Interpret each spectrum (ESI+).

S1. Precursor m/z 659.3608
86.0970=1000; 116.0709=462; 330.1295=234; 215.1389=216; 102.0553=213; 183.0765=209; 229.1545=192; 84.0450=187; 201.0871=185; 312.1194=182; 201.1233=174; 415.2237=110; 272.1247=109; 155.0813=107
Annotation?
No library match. Formula candidates: C29H51N6O11+, score 0.15. Low-mass fragments fit 155.0813 C7H11N2O2+, 116.0709 C5H10NO2+, 102.0553 C4H8NO2+, 86.0970 C5H12N+, 84.0450 C4H6NO+. Often a marker: 86.0970 (leucine or isoleucine immonium), 84.0450 (glutamate or glutamine fragment); isomers are possible. Observed at 326 s.

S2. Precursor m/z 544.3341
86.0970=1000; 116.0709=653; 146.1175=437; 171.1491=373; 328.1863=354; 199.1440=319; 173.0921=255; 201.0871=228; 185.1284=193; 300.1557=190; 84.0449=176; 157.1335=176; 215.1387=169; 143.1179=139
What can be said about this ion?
Ion formula probably C25H46N5O8+. This spectrum alone may not be enough to confirm it. Observed at 321 s.
Peak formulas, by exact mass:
- m/z 84.0449 C4H6NO+
- m/z 86.0970 C5H12N+
- m/z 116.0709 C5H10NO2+
- m/z 143.1179 C7H15N2O+
- m/z 146.1175 C7H16NO2+
- m/z 157.1335 C8H17N2O+
- m/z 171.1491 C9H19N2O+
- m/z 173.0921 C7H13N2O3+
- m/z 185.1284 C9H17N2O2+
- m/z 199.1440 C10H19N2O2+
- m/z 201.0871 C8H13N2O4+
- m/z 215.1387 C10H19N2O3+
- m/z 300.1557 C13H22N3O5+
- m/z 328.1863 C15H26N3O5+

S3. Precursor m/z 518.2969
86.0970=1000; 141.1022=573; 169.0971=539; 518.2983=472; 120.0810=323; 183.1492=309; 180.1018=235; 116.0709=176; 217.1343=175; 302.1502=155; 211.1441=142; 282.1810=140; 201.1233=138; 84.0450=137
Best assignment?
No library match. Formula candidates: C26H40N5O6+, score 0.22. Low-mass fragments fit 169.0971 C8H13N2O2+, 141.1022 C7H13N2O+, 120.0810 C8H10N+, 116.0709 C5H10NO2+, 86.0970 C5H12N+, 84.0450 C4H6NO+. Often a marker: 120.0810 (phenylalanine immonium), 86.0970 (leucine or isoleucine immonium); isomers are possible. Observed at 326 s.

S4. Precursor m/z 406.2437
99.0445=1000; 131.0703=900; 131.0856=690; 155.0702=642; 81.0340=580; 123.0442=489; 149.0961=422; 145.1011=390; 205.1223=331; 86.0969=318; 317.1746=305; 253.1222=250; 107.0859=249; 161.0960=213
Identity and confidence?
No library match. Formula candidates: C19H36NO8+, score 0.62. If C19H36NO8+: assigned ions: 317.1746 C19H25O4+, 205.1223 C13H17O2+, 161.0960 C11H13O+, 155.0702 C8H11O3+, 149.0961 C10H13O+, 145.1011 C11H13+, 131.0856 C10H11+, 131.0703 C6H11O3+, 123.0442 C7H7O2+, 107.0859 C8H11+, 99.0445 C5H7O2+, 81.0340 C5H5O+. Observed at 320 s.

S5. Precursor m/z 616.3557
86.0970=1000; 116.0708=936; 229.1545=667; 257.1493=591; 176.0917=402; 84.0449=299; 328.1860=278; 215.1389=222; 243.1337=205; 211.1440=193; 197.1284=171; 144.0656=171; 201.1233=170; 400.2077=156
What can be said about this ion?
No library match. No formula scored well. Low-mass fragments fit 144.0656 C6H10NO3+, 116.0708 C5H10NO2+, 86.0970 C5H12N+, 84.0449 C4H6NO+. Often a marker: 86.0970 (leucine or isoleucine immonium), 84.0449 (glutamate or glutamine fragment); isomers are possible. Observed at 323 s.

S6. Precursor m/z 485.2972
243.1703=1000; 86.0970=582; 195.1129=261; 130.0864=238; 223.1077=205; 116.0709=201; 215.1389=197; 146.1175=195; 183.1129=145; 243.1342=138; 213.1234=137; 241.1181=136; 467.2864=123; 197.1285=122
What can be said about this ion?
Likely formula C23H40N4O7 ([M+H]+, ion C23H41N4O7+). Observed at 326 s.
Peak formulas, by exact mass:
- m/z 86.0970 C5H12N+
- m/z 116.0709 C5H10NO2+
- m/z 130.0864 C6H12NO2+
- m/z 146.1175 C7H16NO2+
- m/z 183.1129 C9H15N2O2+
- m/z 195.1129 C10H15N2O2+
- m/z 197.1285 C10H17N2O2+
- m/z 213.1234 C10H17N2O3+
- m/z 215.1389 C10H19N2O3+
- m/z 223.1077 C11H15N2O3+
- m/z 241.1181 C11H17N2O4+
- m/z 243.1342 C11H19N2O4+
- m/z 243.1703 C12H23N2O3+
- m/z 467.2864 C23H39N4O6+ loss of H2O

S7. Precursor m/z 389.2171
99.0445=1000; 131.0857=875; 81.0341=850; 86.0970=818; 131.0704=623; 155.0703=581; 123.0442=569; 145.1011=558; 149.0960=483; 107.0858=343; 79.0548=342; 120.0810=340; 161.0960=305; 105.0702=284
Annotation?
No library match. No formula scored well. Low-mass fragments fit 155.0703 C8H11O3+, 149.0960 C10H13O+, 145.1011 C11H13+, 131.0857 C10H11+, 131.0704 C6H11O3+, 123.0442 C7H7O2+, 120.0810 C8H10N+, 107.0858 C8H11+, 105.0702 C8H9+, 99.0445 C5H7O2+, 86.0970 C5H12N+, 81.0341 C5H5O+. Often a marker: 120.0810 (phenylalanine immonium), 86.0970 (leucine or isoleucine immonium); isomers are possible. Observed at 320 s.

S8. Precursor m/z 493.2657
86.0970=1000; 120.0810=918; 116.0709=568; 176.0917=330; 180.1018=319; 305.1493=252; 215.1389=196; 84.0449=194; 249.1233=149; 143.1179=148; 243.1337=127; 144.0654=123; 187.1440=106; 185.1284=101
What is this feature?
Ion formula probably C24H37N4O7+. Observed at 325 s.
Peak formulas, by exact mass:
- m/z 84.0449 C4H6NO+
- m/z 86.0970 C5H12N+
- m/z 116.0709 C5H10NO2+
- m/z 120.0810 C8H10N+
- m/z 143.1179 C7H15N2O+
- m/z 144.0654 C6H10NO3+
- m/z 176.0917 C7H14NO4+
- m/z 180.1018 C10H14NO2+
- m/z 185.1284 C9H17N2O2+
- m/z 187.1440 C9H19N2O2+
- m/z 215.1389 C10H19N2O3+
- m/z 243.1337 C11H19N2O4+
- m/z 249.1233 C13H17N2O3+
- m/z 305.1493 C16H21N2O4+

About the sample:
Source given for the study: environmental samples
Instrument: Q Exactive
Study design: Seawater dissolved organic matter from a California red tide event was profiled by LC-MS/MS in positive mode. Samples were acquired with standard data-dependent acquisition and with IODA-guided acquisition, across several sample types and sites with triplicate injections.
Preparation in this study: Seawater organic matter extracted (PPL solid phase extraction); LC-MS/MS on Q Exactive, positive mode, DDA versus IODA acquisition.
Sample: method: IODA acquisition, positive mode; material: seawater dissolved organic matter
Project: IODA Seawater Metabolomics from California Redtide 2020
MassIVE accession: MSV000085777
